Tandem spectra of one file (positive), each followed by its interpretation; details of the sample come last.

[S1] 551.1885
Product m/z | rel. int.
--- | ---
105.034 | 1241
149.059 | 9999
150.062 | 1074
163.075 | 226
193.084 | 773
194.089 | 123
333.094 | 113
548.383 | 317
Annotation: Ion C30H31O10+, likely [M+H]+ of C30H30O10; structure open. A better scan would help confirm this. Elutes at 403 s.
Ranked candidates for C30H30O10 [M+H]+: O=C(OCCOCCOC(=O)c1ccccc1C(=O)OCCOCCOC(=O)c1ccccc1)c1ccccc1 (in silico) 0.14; other 0.86
Peak assignments: 105.034 C7H5O+; 149.059 C9H9O2+; 193.084 C11H13O3+

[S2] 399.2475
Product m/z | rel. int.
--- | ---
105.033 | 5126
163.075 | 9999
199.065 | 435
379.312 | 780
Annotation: Tentatively Tri(butoxyethyl)phosphate, CCCCOCCOP(=O)(OCCOCCCC)OCCOCCCC (C18H39O7P, [M+H]+). A better scan would help confirm this. Elutes at 412 s.
Ranked candidates for C18H39O7P [M+H]+: Tri(butoxyethyl)phosphate, CCCCOCCOP(=O)(OCCOCCCC)OCCOCCCC 0.70; tris[1-(2-methylpropoxy)ethyl] phosphate, CC(C)COC(C)OP(=O)(OC(C)OCC(C)C)OC(C)OCC(C)C 0.03; tris[2-(2-methylpropoxy)ethyl] phosphate, CC(C)COCCOP(=O)(OCCOCC(C)C)OCCOCC(C)C 0.03; other 0.24
Peak assignments: 105.033 C7H5O+; 163.075 C10H11O2+

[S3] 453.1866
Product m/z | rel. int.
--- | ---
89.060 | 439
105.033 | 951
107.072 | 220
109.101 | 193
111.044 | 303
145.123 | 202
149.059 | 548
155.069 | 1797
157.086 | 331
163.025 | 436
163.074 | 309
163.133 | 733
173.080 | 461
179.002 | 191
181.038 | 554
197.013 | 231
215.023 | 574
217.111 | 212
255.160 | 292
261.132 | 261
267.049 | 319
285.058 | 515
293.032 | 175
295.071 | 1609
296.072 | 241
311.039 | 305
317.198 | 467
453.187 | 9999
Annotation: Tentative composition C24H30NaO7+. A better scan would help confirm this. Elutes at 402 s.
Ranked candidates for C24H30O7 [M+Na]+: CC(COCCOCCOCC(C)OC(=O)c1ccccc1)OC(=O)c1ccccc1 0.16; other 0.84
Peak assignments: 107.072 C4H11O3+; 109.101 C8H13+; 145.123 C8H17O2+; 155.069 C6H12NaO3+; 157.086 C8H13O3+; 163.025 C5H7O6+; 163.133 C8H19O3+; 453.187 C24H30NaO7+ (precursor)

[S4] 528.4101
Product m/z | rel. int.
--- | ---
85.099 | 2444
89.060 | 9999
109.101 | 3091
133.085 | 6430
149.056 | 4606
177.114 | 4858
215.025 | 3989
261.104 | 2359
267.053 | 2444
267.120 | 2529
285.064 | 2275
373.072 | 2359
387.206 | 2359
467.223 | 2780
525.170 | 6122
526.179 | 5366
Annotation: Tentative composition C26H58NO9+. A better scan would help confirm this. Elutes at 386 s.

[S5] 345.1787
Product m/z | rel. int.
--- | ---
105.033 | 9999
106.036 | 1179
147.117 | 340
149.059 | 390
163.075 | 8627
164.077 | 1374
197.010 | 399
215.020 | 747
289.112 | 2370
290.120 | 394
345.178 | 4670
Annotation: Ion C15H31NaO5P+, likely [M+Na]+ of C15H31O5P; structure open. A better scan would help confirm this. Elutes at 389 s.
Ranked candidates for C15H31O5P [M+Na]+: butyl 3-dibutoxyphosphorylpropanoate, CCCCOC(=O)CCP(=O)(OCCCC)OCCCC 0.33; butyl 2-dibutoxyphosphorylpropanoate, CCCCOC(=O)C(C)P(=O)(OCCCC)OCCCC 0.05; other 0.62
Peak assignments: 105.033 C7H5O+; 345.178 C15H31NaO5P+ (precursor)

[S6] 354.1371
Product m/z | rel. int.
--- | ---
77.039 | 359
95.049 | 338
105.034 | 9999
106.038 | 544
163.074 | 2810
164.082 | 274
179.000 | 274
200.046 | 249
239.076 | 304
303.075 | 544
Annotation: Tentative formulas, best first: C19H21N3O2P+ (92% of fragment height). The first would be C19H20N3O2P as [M+H]+. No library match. Elutes at 409 s.

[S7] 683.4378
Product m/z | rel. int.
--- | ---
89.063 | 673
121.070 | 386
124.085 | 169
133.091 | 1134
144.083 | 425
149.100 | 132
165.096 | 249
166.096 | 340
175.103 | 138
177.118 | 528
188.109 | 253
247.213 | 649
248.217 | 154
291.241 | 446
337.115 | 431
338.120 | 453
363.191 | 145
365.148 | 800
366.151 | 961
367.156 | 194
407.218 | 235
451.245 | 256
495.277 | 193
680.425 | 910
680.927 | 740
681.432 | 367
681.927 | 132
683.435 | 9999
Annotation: Tentative composition C35H64NaO11+. A better scan would help confirm this. Elutes at 422 s.

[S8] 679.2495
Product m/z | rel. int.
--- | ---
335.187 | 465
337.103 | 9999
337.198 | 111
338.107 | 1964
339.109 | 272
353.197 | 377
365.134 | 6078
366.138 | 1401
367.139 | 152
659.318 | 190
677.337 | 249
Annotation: Tentative composition C38H40NaO10+. This ion alone may not settle the call. Elutes at 395 s.

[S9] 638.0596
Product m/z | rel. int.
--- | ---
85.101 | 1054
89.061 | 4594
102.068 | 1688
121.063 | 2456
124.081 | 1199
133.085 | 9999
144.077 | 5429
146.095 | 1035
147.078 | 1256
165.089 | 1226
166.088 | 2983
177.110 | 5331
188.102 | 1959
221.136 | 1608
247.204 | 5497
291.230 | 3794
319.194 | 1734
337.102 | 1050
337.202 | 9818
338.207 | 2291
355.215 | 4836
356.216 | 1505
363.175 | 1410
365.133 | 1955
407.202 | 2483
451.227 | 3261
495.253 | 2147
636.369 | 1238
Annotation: Fragments with one fitting formula: 89.061 C4H9O2+, 85.101 C6H13+. Often a marker: 89.061 (polyethylene glycol unit); isomers are possible. No confident formula. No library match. Elutes at 413 s.

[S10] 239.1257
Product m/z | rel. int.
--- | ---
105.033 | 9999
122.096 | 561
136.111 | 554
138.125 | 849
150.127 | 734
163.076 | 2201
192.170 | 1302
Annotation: Ion C13H19O4+, likely [M+H]+ of C13H18O4; structure open. Class: Benzene and substituted derivatives. A better scan would help confirm this. Elutes at 388 s.
Ranked candidates for C13H18O4 [M+H]+: 1-(2-hydroxypropoxy)propan-2-yl benzoate, CC(O)COCC(C)OC(=O)c1ccccc1 0.10; 3-(3-hydroxypropoxy)propyl benzoate, O=C(OCCCOCCCO)c1ccccc1 0.08; 2-(2-hydroxypropoxy)propyl benzoate, CC(O)COC(C)COC(=O)c1ccccc1 0.06; 1-(1-hydroxypropan-2-yloxy)propan-2-yl benzoate, CC(CO)OCC(C)OC(=O)c1ccccc1 0.04; 2-(1-hydroxypropan-2-yloxy)propyl benzoate, CC(CO)OC(C)COC(=O)c1ccccc1 0.03; other 0.69
Peak assignments: 105.033 C7H5O+; 163.076 C10H11O2+ (C3H8O2 lost)

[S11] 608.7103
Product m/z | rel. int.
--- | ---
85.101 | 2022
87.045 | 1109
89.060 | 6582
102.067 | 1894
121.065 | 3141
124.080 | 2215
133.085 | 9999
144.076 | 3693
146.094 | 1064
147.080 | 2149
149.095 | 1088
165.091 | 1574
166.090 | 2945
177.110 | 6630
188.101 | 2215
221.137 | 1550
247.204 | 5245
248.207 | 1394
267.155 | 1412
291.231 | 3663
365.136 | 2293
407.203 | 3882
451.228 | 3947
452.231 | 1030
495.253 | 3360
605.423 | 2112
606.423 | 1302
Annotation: Fragments with one fitting formula: 89.060 C4H9O2+, 87.045 C4H7O2+, 85.101 C6H13+. Often a marker: 89.060 (polyethylene glycol unit); isomers are possible. No confident formula. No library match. Elutes at 413 s.

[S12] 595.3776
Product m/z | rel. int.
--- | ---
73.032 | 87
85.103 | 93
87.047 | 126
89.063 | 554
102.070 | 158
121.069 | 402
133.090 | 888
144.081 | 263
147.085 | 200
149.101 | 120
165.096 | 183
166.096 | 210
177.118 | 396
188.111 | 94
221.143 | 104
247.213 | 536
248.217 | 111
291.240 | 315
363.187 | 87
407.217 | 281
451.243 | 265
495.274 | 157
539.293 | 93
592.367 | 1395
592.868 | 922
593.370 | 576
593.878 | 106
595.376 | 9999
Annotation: Tentative composition C31H56NaO9+. A better scan would help confirm this. Elutes at 423 s.

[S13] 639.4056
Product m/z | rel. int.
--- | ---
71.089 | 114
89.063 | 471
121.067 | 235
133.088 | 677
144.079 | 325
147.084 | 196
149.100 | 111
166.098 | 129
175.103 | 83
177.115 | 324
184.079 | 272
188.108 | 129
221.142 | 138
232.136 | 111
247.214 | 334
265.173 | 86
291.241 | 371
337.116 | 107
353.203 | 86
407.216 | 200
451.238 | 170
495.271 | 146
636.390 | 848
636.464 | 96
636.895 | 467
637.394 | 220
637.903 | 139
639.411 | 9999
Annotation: Tentative composition C33H60NaO10+. A better scan would help confirm this. Elutes at 427 s.

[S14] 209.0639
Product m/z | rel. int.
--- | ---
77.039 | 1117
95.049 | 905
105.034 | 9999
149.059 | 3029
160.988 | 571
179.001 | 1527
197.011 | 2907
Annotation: The ion at 105.034 would be the monomer if this is a proton-bound dimer. Tentative formulas, best first: C11H13O2S+ (65% of fragment height). Assuming C11H13O2S+: fragments: 149.059 C9H9O2+, 105.034 C7H5O+, 95.049 C6H7O+, 77.039 C6H5+. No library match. Elutes at 397 s.

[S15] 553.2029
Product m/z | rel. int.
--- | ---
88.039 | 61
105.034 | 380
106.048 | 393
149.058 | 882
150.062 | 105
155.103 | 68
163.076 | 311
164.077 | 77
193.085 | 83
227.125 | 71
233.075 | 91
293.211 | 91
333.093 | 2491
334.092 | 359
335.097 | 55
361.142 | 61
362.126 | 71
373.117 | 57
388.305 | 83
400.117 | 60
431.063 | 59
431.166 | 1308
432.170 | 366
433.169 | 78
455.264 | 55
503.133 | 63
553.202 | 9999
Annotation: Ion C28H34NaO10+, likely [M+Na]+ of C28H34O10; structure open. Elutes at 408 s.
Ranked candidates for C28H34O10 [M+Na]+: bis[2-(2-benzoyloxyethoxy)ethyl] hexanedioate, O=C(CCCCC(=O)OCCOCCOC(=O)c1ccccc1)OCCOCCOC(=O)c1ccccc1 0.07; O=C(CCC(=O)OCCOCCOC(=O)c1ccccc1)OCCCOCCCOC(=O)c1ccccc1 (in silico) 0.04; other 0.89
Peak assignments: 105.034 C7H5O+; 149.058 C7H10NaO2+; 163.076 C10H11O2+; 333.093 C15H18NaO7+; 431.166 C21H28NaO8+; 553.202 C28H34NaO10+ (precursor)

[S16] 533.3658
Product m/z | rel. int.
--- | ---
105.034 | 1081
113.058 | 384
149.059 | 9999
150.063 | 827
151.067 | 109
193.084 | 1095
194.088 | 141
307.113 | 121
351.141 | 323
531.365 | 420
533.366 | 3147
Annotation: Tentative composition C26H54NaO9+. This ion alone may not settle the call. Elutes at 387 s.
Peak assignments: 105.034 C7H5O+; 533.366 C26H54NaO9+ (precursor)

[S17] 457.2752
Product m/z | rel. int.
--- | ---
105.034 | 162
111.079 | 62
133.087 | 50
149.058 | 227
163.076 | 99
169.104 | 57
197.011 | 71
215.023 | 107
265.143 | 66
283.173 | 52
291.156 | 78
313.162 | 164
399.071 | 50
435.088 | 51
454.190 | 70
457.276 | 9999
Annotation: Tentatively Bis[2-(2-butoxyethoxy)ethyl] hexandioate, CCCCOCCOCCOC(=O)CCCCC(=O)OCCOCCOCCCC or a related isomer (C22H42O8, [M+Na]+). A better scan would help confirm this. Elutes at 400 s.
Ranked candidates for C22H42O8 [M+Na]+: Bis[2-(2-butoxyethoxy)ethyl] hexandioate, CCCCOCCOCCOC(=O)CCCCC(=O)OCCOCCOCCCC 0.24; bis[2-(2-butoxyethoxy)ethyl] 2,3-dimethylbutanedioate, CCCCOCCOCCOC(=O)C(C)C(C)C(=O)OCCOCCOCCCC 0.06; bis[2-(2-butoxyethoxy)ethyl] 3-methylpentanedioate, CCCCOCCOCCOC(=O)CC(C)CC(=O)OCCOCCOCCCC 0.05; other 0.65
Peak assignments: 105.034 C7H5O+; 133.087 C6H13O3+; 163.076 C10H11O2+; 265.143 C13H22NaO4+; 283.173 C12H27O7+; 313.162 C14H26NaO6+; 457.276 C22H42NaO8+ (precursor)

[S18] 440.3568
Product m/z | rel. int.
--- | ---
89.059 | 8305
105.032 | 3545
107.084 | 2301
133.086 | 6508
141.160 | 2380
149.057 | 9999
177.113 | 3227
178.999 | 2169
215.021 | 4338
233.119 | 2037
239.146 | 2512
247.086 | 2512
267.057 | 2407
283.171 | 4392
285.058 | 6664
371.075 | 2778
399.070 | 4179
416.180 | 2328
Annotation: Tentative composition C22H50NO7+. A better scan would help confirm this. Some main peaks are unassigned, so the spectrum may be mixed. Elutes at 384 s.

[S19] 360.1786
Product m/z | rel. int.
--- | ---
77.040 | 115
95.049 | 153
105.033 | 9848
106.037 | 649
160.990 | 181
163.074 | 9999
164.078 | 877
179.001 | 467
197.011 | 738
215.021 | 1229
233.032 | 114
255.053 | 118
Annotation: Tentatively Di(propylene glycol) dibenzoate, CC(COCC(C)OC(=O)c1ccccc1)OC(=O)c1ccccc1 (C20H22O5, [M+NH4]+). Class: Benzene and substituted derivatives. Elutes at 405 s.
Ranked candidates for C20H22O5 [M+NH4]+: Di(propylene glycol) dibenzoate, CC(COCC(C)OC(=O)c1ccccc1)OC(=O)c1ccccc1 0.62; 2-(2-benzoyloxypropoxy)propyl benzoate, CC(COC(=O)c1ccccc1)OCC(C)OC(=O)c1ccccc1 0.14; 2-(1-benzoyloxypropan-2-yloxy)propyl benzoate, CC(COC(=O)c1ccccc1)OC(C)COC(=O)c1ccccc1 0.06; 3-(3-benzoyloxypropoxy)propyl benzoate, O=C(OCCCOCCCOC(=O)c1ccccc1)c1ccccc1 0.04; other 0.14
Peak assignments: 105.033 C7H5O+; 163.074 C10H11O2+

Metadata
Source: Homo sapiens
Mass spectrometer: maXis
Preparation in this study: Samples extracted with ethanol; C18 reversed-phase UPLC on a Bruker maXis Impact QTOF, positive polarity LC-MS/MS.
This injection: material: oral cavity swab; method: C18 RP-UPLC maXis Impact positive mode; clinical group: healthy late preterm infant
